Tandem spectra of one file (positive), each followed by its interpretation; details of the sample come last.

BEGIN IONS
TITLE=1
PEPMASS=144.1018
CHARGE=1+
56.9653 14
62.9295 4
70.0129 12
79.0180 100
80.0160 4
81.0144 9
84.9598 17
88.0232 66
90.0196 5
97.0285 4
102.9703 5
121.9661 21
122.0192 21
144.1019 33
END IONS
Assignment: Composition C7H14NO2+; not identified further. Much of the strong signal is not assigned to this ion. RT = 312 s

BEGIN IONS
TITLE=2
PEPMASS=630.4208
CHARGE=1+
81.0700 19 C6H9+
95.0857 15 C7H11+
109.1011 21 C8H13+
135.1171 16 C10H15+
141.0180 15 C6H5O4+
149.1329 13 C11H17+
189.1638 13 C14H21+
201.1638 19 C15H21+
215.1789 20 C16H23+
255.2106 15 C19H27+
365.3201 29
383.3310 100
384.3356 19
401.3411 44 C27H45O2+
END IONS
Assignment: Ion C33H60NO10+, likely [M+NH4]+ of C33H56O10; structure open. RT = 297 s

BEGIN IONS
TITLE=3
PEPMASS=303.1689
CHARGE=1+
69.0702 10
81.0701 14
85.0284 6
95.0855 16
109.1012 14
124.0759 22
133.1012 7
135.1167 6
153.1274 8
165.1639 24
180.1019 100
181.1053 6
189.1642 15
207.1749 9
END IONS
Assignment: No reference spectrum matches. No formula scored well. Small ions: 165.1639 C12H21+, 153.1274 C10H17O+, 135.1167 C10H15+, 133.1012 C10H13+, 124.0759 C7H10NO+, 109.1012 C8H13+, 95.0855 C7H11+, 85.0284 C4H5O2+, 81.0701 C6H9+, 69.0702 C5H9+. RT = 306 s

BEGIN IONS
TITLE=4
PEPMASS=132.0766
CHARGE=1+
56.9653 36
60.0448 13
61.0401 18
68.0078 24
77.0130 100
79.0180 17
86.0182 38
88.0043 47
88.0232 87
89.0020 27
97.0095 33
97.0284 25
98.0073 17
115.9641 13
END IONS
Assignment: Ion C4H10N3O2+, likely [M+H]+ of C4H9N3O2; structure open. Much of the strong signal is not assigned to this ion. RT = 302 s

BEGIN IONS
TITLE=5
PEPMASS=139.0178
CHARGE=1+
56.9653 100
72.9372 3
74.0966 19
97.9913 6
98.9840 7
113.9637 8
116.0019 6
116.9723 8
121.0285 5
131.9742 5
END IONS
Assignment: Likely inorganic or metal-containing ion. RT = 310 s

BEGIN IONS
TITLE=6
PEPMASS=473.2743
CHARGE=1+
67.0546 54 C5H7+
69.0702 31 C5H9+
81.0700 99 C6H9+
93.0699 33 C7H9+
95.0855 79 C7H11+
97.1012 26 C7H13+
107.0855 27 C8H11+
109.1011 49 C8H13+
121.1012 47 C9H13+
123.1168 27 C9H15+
135.1168 24 C10H15+
139.1116 29 C9H15O+
261.2209 23 C18H29O+
279.2316 100 C18H31O2+ (loss of C6H10O7)
END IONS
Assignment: Best ion formula, uncertain: C24H41O9+. RT = 287 s

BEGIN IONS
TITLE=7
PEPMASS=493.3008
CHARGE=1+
57.0704 30 C4H9+
69.0702 52 C5H9+
71.0857 28 C5H11+
81.0701 83 C6H9+
83.0856 69 C6H11+
95.0856 79 C7H11+
97.1012 73 C7H13+
109.1013 35 C8H13+
111.1167 39 C8H15+
141.0183 38 C6H5O4+
245.2260 58 C18H29+
263.2366 61 C18H31O+
281.2467 62 C18H33O2+
299.2570 100 C18H35O3+ (loss of C6H10O7)
END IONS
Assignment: Ion C24H45O10+, likely [M+H]+ of C24H44O10; structure open. RT = 305 s

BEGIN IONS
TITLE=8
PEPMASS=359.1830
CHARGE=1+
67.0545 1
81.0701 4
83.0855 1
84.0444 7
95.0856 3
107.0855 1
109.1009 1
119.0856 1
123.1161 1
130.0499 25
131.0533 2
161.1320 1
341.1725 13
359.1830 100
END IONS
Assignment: Best ion formula, uncertain: C19H28NaO5+. This scan alone may not settle the call. RT = 293 s

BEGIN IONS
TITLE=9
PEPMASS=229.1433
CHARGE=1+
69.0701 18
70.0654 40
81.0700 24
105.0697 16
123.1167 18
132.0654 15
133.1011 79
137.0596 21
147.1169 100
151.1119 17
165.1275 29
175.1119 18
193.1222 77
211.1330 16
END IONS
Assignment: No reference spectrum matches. No formula scored well. Mass differences fit H2O to 211.1330, 2 H2O to 193.1222, 3 H2O to 175.1119, CH2O2 + H2O to 165.1275. Small ions: 165.1275 C11H17O+, 151.1119 C10H15O+, 123.1167 C9H15+, 81.0700 C6H9+, 70.0654 C4H8N+, 69.0701 C5H9+. RT = 296 s

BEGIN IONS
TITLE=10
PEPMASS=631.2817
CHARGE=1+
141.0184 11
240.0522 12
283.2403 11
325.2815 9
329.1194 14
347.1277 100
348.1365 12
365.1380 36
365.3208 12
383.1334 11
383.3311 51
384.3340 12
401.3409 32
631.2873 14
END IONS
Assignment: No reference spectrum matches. No formula scored well. Small ions: 141.0184 C6H5O4+. RT = 306 s

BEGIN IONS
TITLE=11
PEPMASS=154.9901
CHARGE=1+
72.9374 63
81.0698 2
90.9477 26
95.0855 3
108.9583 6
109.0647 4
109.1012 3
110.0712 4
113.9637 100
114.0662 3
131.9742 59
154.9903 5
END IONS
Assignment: Likely inorganic or metal-containing ion. RT = 309 s

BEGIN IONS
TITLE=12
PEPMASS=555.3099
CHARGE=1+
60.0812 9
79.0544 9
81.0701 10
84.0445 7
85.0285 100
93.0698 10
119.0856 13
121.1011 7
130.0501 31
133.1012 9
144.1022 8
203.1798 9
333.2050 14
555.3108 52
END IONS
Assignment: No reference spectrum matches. Tentative formulas, best first: C28H47N2O7S+, score 0.60. If C28H47N2O7S+: assigned ions: 333.2050 C20H29O4+, 203.1798 C15H23+, 144.1022 C7H14NO2+, 133.1012 C10H13+, 130.0501 C5H8NO3+, 121.1011 C9H13+, 119.0856 C9H11+, 93.0698 C7H9+, 85.0285 C4H5O2+, 84.0445 C4H6NO+, 81.0701 C6H9+, 79.0544 C6H7+, 60.0812 C3H10N+. RT = 292 s

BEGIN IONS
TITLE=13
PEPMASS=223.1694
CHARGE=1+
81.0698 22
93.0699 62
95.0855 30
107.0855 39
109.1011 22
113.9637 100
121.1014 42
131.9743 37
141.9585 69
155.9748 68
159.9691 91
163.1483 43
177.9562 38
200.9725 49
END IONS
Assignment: Best ion formula, uncertain: C14H23O2+. Much of the strong signal is not assigned to this ion. RT = 314 s

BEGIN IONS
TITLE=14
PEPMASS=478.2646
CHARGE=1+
81.0699 16 C6H9+
95.0858 17 C7H11+
119.0856 14 C9H11+
133.1015 19 C10H13+
147.1169 15 C11H15+
185.1325 14 C14H17+
187.1478 14 C14H19+
203.1797 39 C15H23+
221.1902 56 C15H25O+
231.1739 17 C16H23O+
239.2004 17 C15H27O2+
249.1849 100 C16H25O2+
267.1953 78 C16H27O3+
285.2057 41 C16H29O4+ (loss of C6H11NO6)
END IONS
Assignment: Ion C22H40NO10+, likely [M+NH4]+ of C22H36O10; structure open. RT = 292 s

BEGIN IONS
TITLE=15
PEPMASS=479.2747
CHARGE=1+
73.0287 2
118.0651 2
123.0552 100 C6H7N2O+
124.0592 2
146.0600 4 C9H8NO+
162.0549 4 C9H8NO2+
255.0975 3
258.2213 5 C18H28N+
284.2005 3
286.2159 11 C19H28NO+ (loss of C6H11NO6)
302.2106 11 C19H28NO2+ (loss of C6H11NO5)
304.2262 7 C19H30NO2+ (loss of C6H9NO5)
330.2059 10 C20H28NO3+ (loss of C5H11NO4)
347.2330 16 C20H31N2O3+ (loss of C5H8O4)
END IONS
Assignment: Best ion formula, uncertain: C25H39N2O7+. RT = 299 s

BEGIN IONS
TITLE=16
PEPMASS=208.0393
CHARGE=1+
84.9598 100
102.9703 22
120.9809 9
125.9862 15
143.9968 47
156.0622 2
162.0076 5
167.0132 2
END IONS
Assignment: Likely calcium adduct ion: CaC7H10N3O2+. RT = 304 s

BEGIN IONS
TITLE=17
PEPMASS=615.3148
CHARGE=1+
146.0576 11 C7H9NNaO+
184.0730 3
188.0682 4
190.0836 5 C9H13NNaO2+
202.0838 81 C10H13NNaO2+
203.0871 7
281.1618 3
312.1390 3
313.1515 100
314.1547 10
325.1519 36
326.1560 4
490.2305 2
615.3149 7 precursor
END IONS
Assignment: Likely Urobilinogen, CCC1=C(C)C(Cc2[nH]c(Cc3[nH]c(CC4NC(=O)C(C)=C4CC)c(C)c3CCC(=O)O)c(CCC(=O)O)c2C)NC1=O (C33H44N4O6, [M+Na]+). Class: Tetrapyrroles and derivatives. RT = 306 s.
Structure candidates for C33H44N4O6 [M+Na]+, most likely first: Urobilinogen, CCC1=C(C)C(Cc2[nH]c(Cc3[nH]c(CC4NC(=O)C(C)=C4CC)c(C)c3CCC(=O)O)c(CCC(=O)O)c2C)NC1=O (74%); CCC1=C(C)C(Cc2[nH]c(Cc3[nH]c(CC4NC(=O)C(CC)=C4C)c(C)c3CCC(=O)O)c(CCC(=O)O)c2C)NC1=O (8%); none of these (18%)

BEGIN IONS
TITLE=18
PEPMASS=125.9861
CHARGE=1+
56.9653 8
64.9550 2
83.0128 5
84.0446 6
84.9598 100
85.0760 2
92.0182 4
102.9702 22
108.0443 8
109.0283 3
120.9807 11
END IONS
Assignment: Likely calcium adduct ion: CaC3H4NO2+. RT = 307 s

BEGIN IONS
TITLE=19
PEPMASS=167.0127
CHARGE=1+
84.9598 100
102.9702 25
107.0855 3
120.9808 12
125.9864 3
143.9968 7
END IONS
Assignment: Likely inorganic or metal-containing ion. RT = 296 s

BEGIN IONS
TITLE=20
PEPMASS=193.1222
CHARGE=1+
58.0656 29
81.0699 9 C6H9+ (loss of C6H8O2)
91.0541 9 C7H7+ (loss of C5H10O2)
95.0853 5 C7H11+ (loss of C5H6O2)
105.0700 13 C8H9+ (loss of C4H8O2)
109.0648 6 C7H9O+ (loss of C5H8O)
111.9684 5
133.1012 26 C10H13+ (loss of C2H4O2)
135.0440 100 C8H7O2+ (loss of C4H10)
147.1167 16 C11H15+ (loss of CH2O2)
151.0752 10 C9H11O2+ (loss of C3H6)
170.9730 6
175.1115 5 C12H15O+ (loss of H2O)
193.1218 11 precursor
END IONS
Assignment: Likely Jasmonic acid, CCC=CCC1C(=O)CCC1CC(=O)O or a close isomer (C12H18O3, [M+H-H2O]+). This scan alone may not settle the call. RT = 297 s.
Structure candidates for C12H18O3 [M+H-H2O]+, most likely first: Jasmonic acid, CCC=CCC1C(=O)CCC1CC(=O)O (44%); none of these (56%)

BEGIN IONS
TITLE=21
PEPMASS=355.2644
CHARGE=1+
81.0701 47 C6H9+
85.0284 52 C4H5O2+
95.0855 38 C7H11+
107.0856 28 C8H11+
133.1014 22 C10H13+
135.1170 23 C10H15+
145.1013 73 C11H13+
147.1169 25 C11H15+
149.1326 28 C11H17+
162.0913 31
301.2156 23 C20H29O2+ (loss of C4H6)
309.1596 33
309.2565 100 C23H33+ (loss of CH2O2)
355.2639 94 precursor
END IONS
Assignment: Best ion formula, uncertain: C24H35O2+. RT = 289 s

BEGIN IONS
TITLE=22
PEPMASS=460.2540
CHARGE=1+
67.0546 8 C5H7+
81.0700 14 C6H9+
85.0284 5 C4H5O2+
93.0698 10 C7H9+
95.0855 13 C7H11+
109.1010 12 C8H13+
119.0855 5 C9H11+
121.1011 5 C9H13+
135.1169 5 C10H15+
162.1125 100 C7H16NO3+
163.1157 16
189.1642 15 C14H21+
231.1749 5 C16H23O+
249.1858 19 C16H25O2+
END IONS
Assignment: Composition C22H38NO9+; not identified further. This scan alone may not settle the call. RT = 297 s

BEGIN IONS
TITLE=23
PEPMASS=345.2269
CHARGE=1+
77.0058 85
81.0701 10 C6H9+
93.0700 12 C7H9+
94.0322 73
95.0854 10 C7H11+
107.0857 11 C8H11+
121.1012 14 C9H13+
255.1747 13 C18H23O+ (loss of H10O5)
263.2009 15 C17H27O2+ (loss of CH6O4)
273.1849 34 C18H25O2+ (loss of H8O4)
291.1952 100 C18H27O3+ (loss of 3 H2O)
292.1978 10
309.2056 24 C18H29O4+ (loss of 2 H2O)
327.2168 15 C18H31O5+ (loss of H2O)
END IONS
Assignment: Ion C18H33O6+, likely [M+H]+ of C18H32O6; structure open. RT = 287 s

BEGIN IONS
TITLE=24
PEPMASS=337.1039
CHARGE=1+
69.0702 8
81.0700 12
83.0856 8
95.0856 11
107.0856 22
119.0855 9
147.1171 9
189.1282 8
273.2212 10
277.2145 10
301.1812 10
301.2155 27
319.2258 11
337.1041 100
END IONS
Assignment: Best ion formula, uncertain: C18H18NaO5+. This scan alone may not settle the call. RT = 310 s

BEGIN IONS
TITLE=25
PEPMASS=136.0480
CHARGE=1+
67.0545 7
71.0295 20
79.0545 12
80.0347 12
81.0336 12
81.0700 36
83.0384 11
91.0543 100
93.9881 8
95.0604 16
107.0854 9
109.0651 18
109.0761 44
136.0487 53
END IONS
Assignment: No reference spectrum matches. No formula scored well. Small ions: 81.0700 C6H9+, 67.0545 C5H7+. RT = 309 s

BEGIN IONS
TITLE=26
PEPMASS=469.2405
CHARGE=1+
81.0700 12 C6H9+
95.0855 10 C7H11+
107.0853 6 C8H11+
109.1013 8 C8H13+
140.0683 27
145.1014 7 C11H13+
157.1007 7 C12H13+
199.0204 7 C6H8NaO6+
293.2084 100 C16H30NaO3+ (loss of C6H8O6)
308.3401 7
385.1396 7
469.2469 28
END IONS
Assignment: Ion C22H38NaO9+, likely [M+Na]+ of C22H38O9; structure open. RT = 292 s

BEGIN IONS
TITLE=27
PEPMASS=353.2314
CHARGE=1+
81.0700 25 C6H9+
85.0285 100 C4H5O2+
93.0699 18 C7H9+
95.0854 22 C7H11+
109.1011 18 C8H13+
119.0853 17 C9H11+
133.1011 14 C10H13+
145.1008 15 C11H13+
271.2057 13 C19H27O+ (loss of CH6O4)
285.1008 20
299.1998 27 C20H27O2+ (loss of 3 H2O)
303.1105 25
317.2103 17 C20H29O3+ (loss of 2 H2O)
353.2270 28
END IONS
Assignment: Best ion formula, uncertain: C20H33O5+. This scan alone may not settle the call. RT = 295 s

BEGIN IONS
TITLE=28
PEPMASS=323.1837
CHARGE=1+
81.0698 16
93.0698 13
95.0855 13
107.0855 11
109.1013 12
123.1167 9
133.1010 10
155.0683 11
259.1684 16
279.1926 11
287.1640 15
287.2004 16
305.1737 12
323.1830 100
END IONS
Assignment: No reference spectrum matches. No formula scored well. Mass differences fit H2O to 305.1737, CH2O2 + H2O to 259.1684. Small ions: 133.1010 C10H13+, 123.1167 C9H15+, 109.1013 C8H13+, 107.0855 C8H11+, 95.0855 C7H11+, 93.0698 C7H9+, 81.0698 C6H9+. RT = 290 s

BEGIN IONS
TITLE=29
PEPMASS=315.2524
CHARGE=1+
67.0546 34 C5H7+
69.0702 29 C5H9+
81.0700 78 C6H9+
85.0286 42 C4H5O2+
93.0699 33 C7H9+
95.0855 59 C7H11+
97.1013 20 C7H13+
107.0856 20 C8H11+
109.1013 34 C8H13+
121.1012 26 C9H13+ (loss of C9H22O4)
135.1167 21 C10H15+ (loss of C8H20O4)
149.0598 100
261.1847 29
279.2316 36 C18H31O2+ (loss of 2 H2O)
END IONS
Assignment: Ion C18H35O4+, likely [M+H]+ of C18H34O4; structure open. RT = 289 s

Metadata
Organism or sample type: Homo sapiens
MS platform: Q Exactive
This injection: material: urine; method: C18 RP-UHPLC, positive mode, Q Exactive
Data set: IIN - Seed Urine Data
Repository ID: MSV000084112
